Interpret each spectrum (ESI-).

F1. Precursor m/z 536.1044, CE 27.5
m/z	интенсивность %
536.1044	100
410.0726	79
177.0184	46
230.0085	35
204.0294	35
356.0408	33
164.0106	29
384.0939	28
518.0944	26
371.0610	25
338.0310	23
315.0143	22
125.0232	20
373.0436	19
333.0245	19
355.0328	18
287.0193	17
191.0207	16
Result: Mass differences fit H2O to 518.0944, C6H12O6 to 356.0408, C8H13NO5 to 333.0245.

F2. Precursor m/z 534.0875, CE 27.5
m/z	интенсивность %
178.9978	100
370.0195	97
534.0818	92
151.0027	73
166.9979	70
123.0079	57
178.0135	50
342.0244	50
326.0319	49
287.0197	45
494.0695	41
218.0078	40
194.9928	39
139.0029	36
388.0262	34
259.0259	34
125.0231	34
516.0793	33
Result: Unknown.

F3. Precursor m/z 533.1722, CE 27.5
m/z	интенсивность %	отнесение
191.0553	100	C7H11O6-
85.0282	6
192.0587	4
Result: Best ion formula, uncertain: C19H33O17-. Estimated probability 0.82.

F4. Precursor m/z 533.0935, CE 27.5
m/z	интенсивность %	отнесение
300.0273	100	C15H8O7-•
489.1039	85	C23H21O12- (loss of CO2)
271.0248	56
301.0347	49	C15H9O7-
353.1029	40	C20H17O6-
255.0294	25
193.0136	18	C9H5O5-
151.0027	15
490.1081	12
178.9981	11
243.0295	9	C13H7O5-
319.0461	9	C15H11O8-
125.0231	9
341.1015	8
215.0346	6	C12H7O4-
338.0797	6
279.0657	6	C17H11O4-
174.0312	5
Result: [M-H]- of C24H22O14; a weak lead is CC1OC(Oc2c(-c3ccc(O)c(O)c3)oc3cc(O)cc(O)c3c2=O)C(O)C(O)C1OC(=O)CC(=O)O or something close to it. Estimated probability 0.51.
Structure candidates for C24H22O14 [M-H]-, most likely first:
CC1OC(Oc2c(-c3ccc(O)c(O)c3)oc3cc(O)cc(O)c3c2=O)C(O)C(O)C1OC(=O)CC(=O)O, p=0.30
CC1OC(Oc2c(-c3ccc(O)c(O)c3)oc3cc(O)cc(O)c3c2=O)C(OC(=O)CC(=O)O)C(O)C1O (in silico), p=0.10
something else, p=0.60

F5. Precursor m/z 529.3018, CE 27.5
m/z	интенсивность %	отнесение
293.2122	100	C18H29O3-
253.0926	29	C9H17O8-
294.2157	11
59.0125	9
195.1384	9	C12H19O2-
223.1338	7	C13H19O3-
71.0125	6
275.2016	6	C18H27O2-
101.0233	6
89.0231	6
161.0448	3
113.0234	3
Result: A weak lead: MGMG 18:3;O, C27H46O10, [M-H]-. Estimated probability 0.59.

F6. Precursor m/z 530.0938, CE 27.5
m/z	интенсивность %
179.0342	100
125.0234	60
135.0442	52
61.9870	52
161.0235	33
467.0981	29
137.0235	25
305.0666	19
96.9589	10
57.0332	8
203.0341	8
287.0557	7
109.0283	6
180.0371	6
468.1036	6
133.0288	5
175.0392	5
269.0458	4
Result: Formula candidates: C16H26N3O13P2- (82% of fragment height).

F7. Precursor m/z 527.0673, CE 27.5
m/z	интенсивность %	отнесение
303.0143	100
347.0045	49
178.9978	41
139.0026	36
275.0198	33	C13H7O7-
328.9933	33
527.0682	29	C21H19O16- precursor
371.0611	28
166.9978	28
123.0075	25
509.0511	25
194.9931	25
151.0026	24
259.0249	23	C13H7O6-
231.0295	23	C12H7O5-
125.0237	22	C6H5O3-
137.0236	20	C7H5O3-
375.0544	20
Result: Best ion formula, uncertain: C21H19O16-. Estimated probability 0.80.

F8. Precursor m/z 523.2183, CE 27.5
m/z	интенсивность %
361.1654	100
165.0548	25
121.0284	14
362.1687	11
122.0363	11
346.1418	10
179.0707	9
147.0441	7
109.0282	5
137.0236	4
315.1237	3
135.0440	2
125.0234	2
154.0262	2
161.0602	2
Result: Mass differences fit C6H10O5 to 361.1654. Low-mass fragments fit 122.0363 C5H4N3O-.

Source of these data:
Study organism: Morella rubra
Mass spectrometer: Q Exactive
Project: Reference metabolome of Morella rubra, several tissues, redundant spectra removed
